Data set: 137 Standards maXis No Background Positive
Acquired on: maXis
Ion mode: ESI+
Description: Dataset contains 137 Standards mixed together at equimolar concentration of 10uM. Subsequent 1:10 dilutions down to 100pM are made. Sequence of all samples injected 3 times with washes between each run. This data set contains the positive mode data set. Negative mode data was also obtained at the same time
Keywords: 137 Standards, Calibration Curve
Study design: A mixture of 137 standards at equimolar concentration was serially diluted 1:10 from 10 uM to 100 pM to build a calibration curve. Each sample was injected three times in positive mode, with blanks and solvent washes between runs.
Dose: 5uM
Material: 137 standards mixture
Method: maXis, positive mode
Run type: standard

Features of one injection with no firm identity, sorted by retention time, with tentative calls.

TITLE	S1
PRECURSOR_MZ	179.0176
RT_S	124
78.1139 Th, 8
98.9962 Th, 9
101.0030 Th, 100 (C2H6NaOS+ (loss of C2H6OS))
101.9974 Th, 7
103.0000 Th, 14
107.0024 Th, 7
109.9841 Th, 7
116.0047 Th, 8
117.0097 Th, 7
118.0016 Th, 12
118.9472 Th, 12
118.9993 Th, 9
120.9547 Th, 9
126.0100 Th, 8
128.0117 Th, 8
147.9986 Th, 8
150.9467 Th, 7
169.9553 Th, 7
Interpretation: Tentative composition C4H12NaO2S2+. Another ion of the same compound would help confirm this.

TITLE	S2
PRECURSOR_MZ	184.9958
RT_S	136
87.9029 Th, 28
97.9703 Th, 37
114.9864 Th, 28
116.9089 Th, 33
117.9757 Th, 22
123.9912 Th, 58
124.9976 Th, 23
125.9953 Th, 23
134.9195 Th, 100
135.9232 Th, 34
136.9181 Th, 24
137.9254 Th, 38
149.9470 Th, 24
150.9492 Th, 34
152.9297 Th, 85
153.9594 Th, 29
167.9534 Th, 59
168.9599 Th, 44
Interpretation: Reads as inorganic or metal-containing ion.

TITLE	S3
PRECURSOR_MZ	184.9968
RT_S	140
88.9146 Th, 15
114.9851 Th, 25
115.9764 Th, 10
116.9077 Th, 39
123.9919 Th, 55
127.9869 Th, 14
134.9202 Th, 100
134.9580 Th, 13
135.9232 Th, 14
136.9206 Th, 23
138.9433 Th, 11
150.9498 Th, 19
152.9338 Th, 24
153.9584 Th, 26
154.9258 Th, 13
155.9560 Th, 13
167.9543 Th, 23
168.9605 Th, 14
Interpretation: Reads as inorganic or metal-containing ion.

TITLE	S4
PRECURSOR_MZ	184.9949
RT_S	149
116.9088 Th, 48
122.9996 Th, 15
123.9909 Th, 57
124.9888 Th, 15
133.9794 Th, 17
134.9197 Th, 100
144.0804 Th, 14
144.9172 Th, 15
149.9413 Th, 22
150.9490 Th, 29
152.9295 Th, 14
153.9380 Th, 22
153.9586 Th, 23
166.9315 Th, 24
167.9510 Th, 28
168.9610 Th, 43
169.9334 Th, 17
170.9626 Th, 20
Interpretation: Reads as inorganic or metal-containing ion.

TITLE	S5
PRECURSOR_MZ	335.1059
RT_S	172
91.0533 Th, 23 (C7H7+)
101.9494 Th, 6
114.0368 Th, 12 (C5H8NS+)
126.0366 Th, 11 (C6H8NS+)
128.0529 Th, 34 (C6H10NS+)
134.9553 Th, 5
159.0912 Th, 34 (C10H11N2+ (loss of C6H8O4S))
160.0427 Th, 15 (C6H10NO2S+ (loss of C10H9NO2))
173.0503 Th, 13
174.0583 Th, 6 (C7H12NO2S+ (loss of C9H7NO2))
176.0701 Th, 17 (C10H10NO2+ (loss of C6H9NO2S))
190.0543 Th, 15
191.0610 Th, 6
243.0935 Th, 18 (C14H15N2S+ (loss of C2H4O4))
289.1007 Th, 84 (C15H17N2O2S+ (loss of CH2O2))
290.1042 Th, 23
291.1006 Th, 6
335.1047 Th, 100 (C16H19N2O4S+ precursor)
Interpretation: Likely Penicillin G, CC1(C)SC2C(NC(=O)Cc3ccccc3)C(=O)N2C1C(=O)O or a close isomer (C16H18N2O4S, [M+H]+). Class: Peptidomimetics.
Possible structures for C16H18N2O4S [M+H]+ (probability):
benzylpenillic acid, CC1(C)SC2C(C(=O)O)N=C(Cc3ccccc3)N2C1C(=O)O: 0.30
Penicillin G, CC1(C)SC2C(NC(=O)Cc3ccccc3)C(=O)N2C1C(=O)O: 0.28
benzylpenicillenic acid, CC(C)(S)C(NC=C1N=C(Cc2ccccc2)OC1=O)C(=O)O: 0.13
CC1(C)SC(C2N=C(Cc3ccccc3)OC2=O)NC1C(=O)O: 0.03
not listed: 0.26

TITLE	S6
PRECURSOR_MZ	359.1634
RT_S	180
97.0641 Th, 100 (C6H9O+)
98.0664 Th, 44
113.0399 Th, 9
128.0635 Th, 9
130.0692 Th, 30
136.0734 Th, 9
149.0713 Th, 10 (C8H9N2O+)
150.9027 Th, 11
153.0151 Th, 10
171.0940 Th, 13 (C8H15N2S+ (loss of C8H12O5))
175.9920 Th, 10
191.0375 Th, 9 (C7H11O4S+ (loss of C9H16N2O))
200.0718 Th, 16
202.0907 Th, 13
219.1160 Th, 19 (C9H19N2O2S+ (loss of C7H8O3))
245.0889 Th, 10
297.1406 Th, 10
299.1367 Th, 9
Interpretation: [M+H]+ of C16H26N2O5S; best candidate, uncertain: Cilastatin, CC1(C)CC1C(=O)NC(=CCCCCSCC(N)C(=O)O)C(=O)O.
Possible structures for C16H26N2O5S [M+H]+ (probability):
Cilastatin, CC1(C)CC1C(=O)NC(=CCCCCSCC(N)C(=O)O)C(=O)O: 0.65
CC1(C)CC1C(=O)NC(C=CCCCSCC(N)C(=O)O)C(=O)O: 0.07
CC(N)(SCCCCC=C(NC(=O)C1CC1(C)C)C(=O)O)C(=O)O: 0.05
not listed: 0.23

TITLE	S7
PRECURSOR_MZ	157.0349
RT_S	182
56.0368 Th, 4
79.0210 Th, 100 (C2H7OS+ (loss of C2H6OS))
81.0164 Th, 4
88.9366 Th, 4
107.9834 Th, 4
108.9927 Th, 4
116.0033 Th, 17
116.9996 Th, 5
125.0135 Th, 5
126.0110 Th, 5
Interpretation: The ion is C4H13O2S2+. A better scan would help confirm this.

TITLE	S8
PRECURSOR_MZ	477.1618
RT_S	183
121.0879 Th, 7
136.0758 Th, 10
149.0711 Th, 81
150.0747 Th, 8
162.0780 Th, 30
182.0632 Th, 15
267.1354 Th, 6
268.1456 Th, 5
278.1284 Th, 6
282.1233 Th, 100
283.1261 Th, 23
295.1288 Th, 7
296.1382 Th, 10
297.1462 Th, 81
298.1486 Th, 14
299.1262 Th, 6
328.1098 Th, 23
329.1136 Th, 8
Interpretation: Small ions: 136.0758 C8H10NO+. Candidate ion formulas, none certain: C21H25N4O9+ (score 0.10, explains 94%); C22H29N4O4S2+ (score 0.09, explains 100%).

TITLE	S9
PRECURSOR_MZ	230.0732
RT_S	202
117.0563 Th, 6
118.0648 Th, 8 (C8H8N+ (loss of C6H5Cl))
120.0550 Th, 21
125.0141 Th, 9 (C7H6Cl+ (loss of C7H7N))
145.0504 Th, 31
166.0660 Th, 5
167.0729 Th, 100 (C12H9N+•)
168.0762 Th, 9
180.0808 Th, 15 (C13H10N+ (loss of CH3Cl))
194.0953 Th, 12 (C14H12N+ (loss of HCl))
195.1026 Th, 5
201.0348 Th, 18
202.0408 Th, 14 (C12H9ClN+ (loss of C2H4))
204.0389 Th, 6
230.0731 Th, 82 (C14H13ClN+ precursor)
Interpretation: The ion is C14H13ClN+. A better scan would help confirm this.
Possible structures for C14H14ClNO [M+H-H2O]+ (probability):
3-(4-chlorophenyl)-3-pyridin-2-ylpropan-1-ol, OCCC(c1ccc(Cl)cc1)c1ccccn1: 0.17
not listed: 0.83

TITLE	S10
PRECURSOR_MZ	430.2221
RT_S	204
116.0702 Th, 100 (C5H10NO2+)
117.0730 Th, 8
151.0754 Th, 66 (C9H11O2+)
152.0788 Th, 8
158.0717 Th, 11 (C11H10O+•)
165.0909 Th, 33 (C10H13O2+)
174.0685 Th, 13
189.0905 Th, 65 (C12H13O2+)
190.0953 Th, 12
206.1162 Th, 10 (C12H16NO2+)
264.1202 Th, 7
265.1303 Th, 9
296.1419 Th, 11 (C22H18N+ (loss of C2H14O6))
327.1588 Th, 30 (C20H23O4+ (loss of C4H9NO2))
328.1624 Th, 7
329.1711 Th, 10
370.1985 Th, 10 (C22H28NO4+ (loss of C2H4O2))
430.2216 Th, 58 (C24H32NO6+ precursor)
Interpretation: [M]+ of C24H32NO6; best candidate, uncertain: COc1ccc(CC2c3cc(OC)c(OC)cc3CC[N+]2(C)CCC(=O)[O-])cc1OC.
Possible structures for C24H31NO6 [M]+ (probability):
COc1ccc(CC2c3cc(OC)c(OC)cc3CC[N+]2(C)CCC(=O)[O-])cc1OC: 0.50
not listed: 0.50

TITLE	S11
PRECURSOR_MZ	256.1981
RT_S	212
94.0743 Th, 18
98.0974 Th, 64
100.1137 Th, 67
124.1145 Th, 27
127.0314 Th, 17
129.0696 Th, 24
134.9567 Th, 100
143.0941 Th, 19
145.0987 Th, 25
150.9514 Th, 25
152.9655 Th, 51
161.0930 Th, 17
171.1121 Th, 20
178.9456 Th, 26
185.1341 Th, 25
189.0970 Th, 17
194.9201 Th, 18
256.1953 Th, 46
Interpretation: Unknown.

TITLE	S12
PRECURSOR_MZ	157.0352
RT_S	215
65.0069 Th, 5
72.1038 Th, 7
76.0560 Th, 4
79.0211 Th, 100 (C2H7OS+ (loss of C2H6OS))
80.0262 Th, 9
81.0170 Th, 16
106.9961 Th, 5
109.0665 Th, 5
116.0066 Th, 22
117.0017 Th, 10
117.9972 Th, 4
125.0086 Th, 5 (C3H9OS2+ (loss of CH4O))
126.0198 Th, 7
138.9487 Th, 5
153.9608 Th, 4
Interpretation: Tentative composition C4H13O2S2+. The call may need more than this one scan.

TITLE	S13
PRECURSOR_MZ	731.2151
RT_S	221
122.0583 Th, 56 (C5H6N4+•)
160.0423 Th, 35 (C6H10NO2S+)
179.0836 Th, 21 (C6H15N2O2S+)
190.0504 Th, 20 (C10H8NO3+)
207.0783 Th, 19
217.0614 Th, 22 (C11H9N2O3+)
229.0590 Th, 24
275.0653 Th, 27
311.1034 Th, 25
339.0930 Th, 18
344.1010 Th, 37
349.0851 Th, 100
350.0871 Th, 26
366.1071 Th, 21
396.1241 Th, 21
405.1143 Th, 86
406.1152 Th, 46
622.0151 Th, 17
Interpretation: Tentatively CC1(C)SC(C(NC(=O)C(N)c2ccc(O)cc2)C(=O)NC(C(=O)NC2C(=O)N3C2SC(C)(C)C3C(=O)O)c2ccc(O)cc2)NC1C(=O)O or a related isomer (C32H38N6O10S2, [M+H]+).
Possible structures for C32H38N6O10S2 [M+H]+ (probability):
CC1(C)SC(C(NC(=O)C(N)c2ccc(O)cc2)C(=O)NC(C(=O)NC2C(=O)N3C2SC(C)(C)C3C(=O)O)c2ccc(O)cc2)NC1C(=O)O: 0.68
not listed: 0.32

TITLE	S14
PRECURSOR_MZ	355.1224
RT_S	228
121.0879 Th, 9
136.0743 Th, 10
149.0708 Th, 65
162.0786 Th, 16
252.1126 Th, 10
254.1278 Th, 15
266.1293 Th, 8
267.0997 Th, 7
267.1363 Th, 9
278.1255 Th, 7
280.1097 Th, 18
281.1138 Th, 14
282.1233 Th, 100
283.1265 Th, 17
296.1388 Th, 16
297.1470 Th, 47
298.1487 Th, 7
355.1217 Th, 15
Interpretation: Reads as metal adduct ion.

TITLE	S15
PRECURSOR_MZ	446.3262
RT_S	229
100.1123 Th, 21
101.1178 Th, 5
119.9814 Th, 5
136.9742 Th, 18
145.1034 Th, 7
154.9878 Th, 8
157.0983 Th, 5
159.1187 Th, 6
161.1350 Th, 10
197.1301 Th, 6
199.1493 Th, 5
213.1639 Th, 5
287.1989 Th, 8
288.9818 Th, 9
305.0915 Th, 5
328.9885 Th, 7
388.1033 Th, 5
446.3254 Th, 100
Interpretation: The ion is C27H44NO4+.

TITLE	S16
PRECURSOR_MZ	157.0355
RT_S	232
73.9094 Th, 4
75.0193 Th, 4
79.0210 Th, 100 (C2H7OS+ (loss of C2H6OS))
79.9909 Th, 5
80.0245 Th, 5
81.0168 Th, 14
90.9823 Th, 4
99.9875 Th, 5
108.9907 Th, 5
116.0044 Th, 8
118.0034 Th, 4
Interpretation: Tentative composition C4H13O2S2+. The call may need more than this one scan.

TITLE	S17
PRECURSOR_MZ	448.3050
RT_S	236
100.1118 Th, 36 (C6H14N+)
121.1002 Th, 3 (C9H13+)
145.1013 Th, 5 (C11H13+)
169.1002 Th, 3 (C13H13+)
185.1340 Th, 3
199.1456 Th, 3
201.1635 Th, 6 (C15H21+)
203.1429 Th, 5 (C14H19O+)
211.1496 Th, 8
225.1618 Th, 4
229.1593 Th, 4 (C16H21O+)
231.1379 Th, 7 (C15H19O2+)
243.1743 Th, 3 (C17H23O+)
261.1840 Th, 8 (C17H25O2+ (loss of C9H17NO3))
271.1681 Th, 10 (C18H23O2+ (loss of C8H19NO3))
289.1786 Th, 5 (C18H25O3+ (loss of C8H17NO2))
446.3264 Th, 10
448.3042 Th, 100 (C26H42NO5+ precursor)
Interpretation: Tentative composition C26H42NO5+.

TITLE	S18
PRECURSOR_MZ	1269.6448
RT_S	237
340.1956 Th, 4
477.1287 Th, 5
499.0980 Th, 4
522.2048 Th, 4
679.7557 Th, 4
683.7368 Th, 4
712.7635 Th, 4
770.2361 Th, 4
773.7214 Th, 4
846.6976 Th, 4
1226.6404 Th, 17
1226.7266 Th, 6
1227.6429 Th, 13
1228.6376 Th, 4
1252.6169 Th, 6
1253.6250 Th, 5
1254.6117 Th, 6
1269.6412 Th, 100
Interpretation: Neutral losses: NH3 to 1252.6169, HNCO to 1226.6404.

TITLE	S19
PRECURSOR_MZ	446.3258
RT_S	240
100.1116 Th, 18 (C6H14N+)
149.0711 Th, 5
149.1319 Th, 1 (C11H17+)
161.1329 Th, 6 (C12H17+)
162.1376 Th, 1
199.1487 Th, 1 (C15H19+)
201.1633 Th, 2 (C15H21+)
213.1633 Th, 2 (C16H21+)
245.1167 Th, 2 (C15H17O3+)
269.1892 Th, 5 (C19H25O+ (loss of C8H19NO3))
282.1231 Th, 7
283.1259 Th, 2
287.2000 Th, 7 (C19H27O2+ (loss of C8H17NO2))
288.2036 Th, 2
296.1398 Th, 1
297.1475 Th, 3
344.1472 Th, 1
446.3258 Th, 100 (C27H44NO4+ precursor)
Interpretation: Tentative composition C27H44NO4+. A better scan would help confirm this.

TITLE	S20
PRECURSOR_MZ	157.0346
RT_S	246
47.9590 Th, 6
79.0212 Th, 100 (C2H7OS+ (loss of C2H6OS))
80.0221 Th, 6
81.0154 Th, 11
99.0099 Th, 8
104.9089 Th, 7
107.0027 Th, 14
107.9895 Th, 6
108.9959 Th, 8
111.0791 Th, 7
115.9653 Th, 5
116.0037 Th, 20
116.9952 Th, 7
117.9972 Th, 6
119.9204 Th, 5
121.9118 Th, 6
125.0108 Th, 8
126.0112 Th, 7
Interpretation: Tentative composition C4H13O2S2+. The call may need more than this one scan.

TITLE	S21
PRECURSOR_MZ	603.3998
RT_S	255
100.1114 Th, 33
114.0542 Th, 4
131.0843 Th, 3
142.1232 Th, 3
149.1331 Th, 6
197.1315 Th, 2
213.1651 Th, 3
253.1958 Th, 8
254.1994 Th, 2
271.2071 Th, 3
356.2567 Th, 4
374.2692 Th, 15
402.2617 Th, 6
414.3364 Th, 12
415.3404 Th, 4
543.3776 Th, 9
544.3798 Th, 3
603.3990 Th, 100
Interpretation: Neutral losses: C2H4O2 to 543.3776. Small ions: 142.1232 C8H16NO+, 114.0542 C5H8NO2+, 100.1114 C6H14N+.

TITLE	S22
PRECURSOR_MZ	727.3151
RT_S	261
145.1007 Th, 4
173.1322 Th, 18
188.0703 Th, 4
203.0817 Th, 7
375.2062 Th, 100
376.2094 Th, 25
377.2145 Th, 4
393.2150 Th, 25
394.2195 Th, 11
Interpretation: Small ions: 173.1322 C13H17+. Candidate ion formulas, none certain: C30H51N2O18+ (score 0.17, explains 100%).

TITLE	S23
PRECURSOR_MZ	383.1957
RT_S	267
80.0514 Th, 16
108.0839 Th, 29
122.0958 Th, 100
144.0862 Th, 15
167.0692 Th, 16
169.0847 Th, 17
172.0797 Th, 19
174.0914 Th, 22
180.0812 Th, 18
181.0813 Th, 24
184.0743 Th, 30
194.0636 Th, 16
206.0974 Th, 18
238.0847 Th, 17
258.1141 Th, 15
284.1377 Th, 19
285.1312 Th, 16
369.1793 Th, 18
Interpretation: Small ions: 122.0958 C8H12N+.

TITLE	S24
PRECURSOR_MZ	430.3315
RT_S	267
100.1119 Th, 26 (C6H14N+)
101.1136 Th, 3
142.1249 Th, 2
145.1000 Th, 1 (C11H13+)
159.1164 Th, 2 (C12H15+)
161.1327 Th, 11 (C12H17+)
163.1108 Th, 2 (C11H15O+)
171.1187 Th, 2
175.1495 Th, 1
197.1309 Th, 2 (C15H17+)
211.1479 Th, 2 (C16H19+)
213.1643 Th, 9 (C16H21+)
214.1667 Th, 2
253.1945 Th, 4 (C19H25+ (loss of C8H19NO3))
254.1975 Th, 2
271.2051 Th, 16 (C19H27O+ (loss of C8H17NO2))
272.2086 Th, 5
430.3308 Th, 100 (C27H44NO3+ precursor)
Interpretation: Likely formula C27H43NO3 ([M+H]+, ion C27H44NO3+). Class: Steroids and steroid derivatives.

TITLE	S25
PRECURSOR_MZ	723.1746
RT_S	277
160.0420 Th, 11 (C6H10NO2S+)
161.0471 Th, 4
162.0396 Th, 5
182.0245 Th, 87 (C6H9NNaO2S+)
214.0472 Th, 91
215.0499 Th, 14
301.0961 Th, 6
345.0869 Th, 5
373.0823 Th, 100
374.0832 Th, 16
375.0815 Th, 5
Interpretation: Tentatively penicillin v, CC1(C)SC2C(NC(=O)COc3ccccc3)C(=O)N2C1C(=O)O or a related isomer (C16H18N2O5S, [2M+Na]+). Another ion of the same compound would help confirm this.
